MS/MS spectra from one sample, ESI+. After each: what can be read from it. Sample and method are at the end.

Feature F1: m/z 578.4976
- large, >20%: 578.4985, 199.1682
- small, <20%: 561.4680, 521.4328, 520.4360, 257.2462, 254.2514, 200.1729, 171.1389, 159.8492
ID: Small ions: 171.1389 C10H19O2+. Tentative formulas, best first: C32H68NO7+ 0.39. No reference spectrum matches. RT = 9.6 min

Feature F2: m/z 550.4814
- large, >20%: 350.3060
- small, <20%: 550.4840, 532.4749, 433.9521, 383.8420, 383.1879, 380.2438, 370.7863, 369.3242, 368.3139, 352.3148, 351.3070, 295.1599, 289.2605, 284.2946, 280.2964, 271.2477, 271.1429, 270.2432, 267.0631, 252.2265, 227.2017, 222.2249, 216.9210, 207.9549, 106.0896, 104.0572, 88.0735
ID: Best ion formula, uncertain: C34H64NO4+. A better scan would help confirm this. (p = 0.79). RT = 9.7 min

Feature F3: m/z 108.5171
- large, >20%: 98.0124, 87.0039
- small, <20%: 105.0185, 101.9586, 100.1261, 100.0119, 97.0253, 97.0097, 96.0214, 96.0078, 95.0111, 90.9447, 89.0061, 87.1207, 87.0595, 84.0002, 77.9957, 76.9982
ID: No formula scored well. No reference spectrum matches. RT = 10.0 min

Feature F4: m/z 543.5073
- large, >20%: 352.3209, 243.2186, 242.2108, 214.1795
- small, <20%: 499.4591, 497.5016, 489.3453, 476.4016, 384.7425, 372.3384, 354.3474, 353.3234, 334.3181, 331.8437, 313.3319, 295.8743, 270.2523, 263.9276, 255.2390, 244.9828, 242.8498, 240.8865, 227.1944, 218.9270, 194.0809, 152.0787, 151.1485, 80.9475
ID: Mass differences fit CH2O2 to 497.5016. Ion C32H67N2O4+, likely [M+NH4]+ of C32H63NO4; structure open. A better scan would help confirm this. (p = 0.77). RT = 9.6 min

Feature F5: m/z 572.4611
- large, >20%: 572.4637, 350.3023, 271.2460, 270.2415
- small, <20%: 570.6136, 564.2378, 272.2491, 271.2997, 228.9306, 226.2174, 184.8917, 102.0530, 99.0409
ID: Best ion formula, uncertain: C34H63NNaO4+. Another ion of the same compound would help confirm this. (p = 0.59). RT = 9.7 min

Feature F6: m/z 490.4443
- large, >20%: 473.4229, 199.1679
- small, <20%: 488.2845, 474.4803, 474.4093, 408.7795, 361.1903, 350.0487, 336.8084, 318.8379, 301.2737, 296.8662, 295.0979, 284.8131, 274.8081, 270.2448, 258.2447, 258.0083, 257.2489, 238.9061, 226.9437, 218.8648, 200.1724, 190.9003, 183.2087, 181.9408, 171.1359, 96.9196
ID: Tentative formulas, best first: C28H60NO5+ 0.12. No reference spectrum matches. RT = 9.7 min

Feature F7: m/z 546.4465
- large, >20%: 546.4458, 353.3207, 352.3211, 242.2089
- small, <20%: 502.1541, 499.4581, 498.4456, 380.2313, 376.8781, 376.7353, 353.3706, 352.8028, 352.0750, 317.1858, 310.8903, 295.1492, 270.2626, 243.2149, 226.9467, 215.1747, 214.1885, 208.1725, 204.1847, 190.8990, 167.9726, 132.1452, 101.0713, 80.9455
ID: Mass differences fit CH4S to 498.4456. Small ions: 101.0713 C4H9N2O+. No formula scored well. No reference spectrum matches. RT = 9.6 min

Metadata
Organism listed for the study: Homo sapiens
Mass spectrometer: maXis
Study design: Personal beauty products brought in by volunteers were analysed by LC-MS/MS to catalogue ingredients that later appear on skin. The products were sampled before the study (T0) and when volunteers returned to their normal routine (weeks 7-9). Each run is one product from one volunteer.
Preparation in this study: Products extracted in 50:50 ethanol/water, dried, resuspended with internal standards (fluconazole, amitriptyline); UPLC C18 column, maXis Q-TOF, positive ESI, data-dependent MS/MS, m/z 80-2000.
Run details: method: UPLC-Q-TOF maXis positive mode; material: personal beauty product
Dataset: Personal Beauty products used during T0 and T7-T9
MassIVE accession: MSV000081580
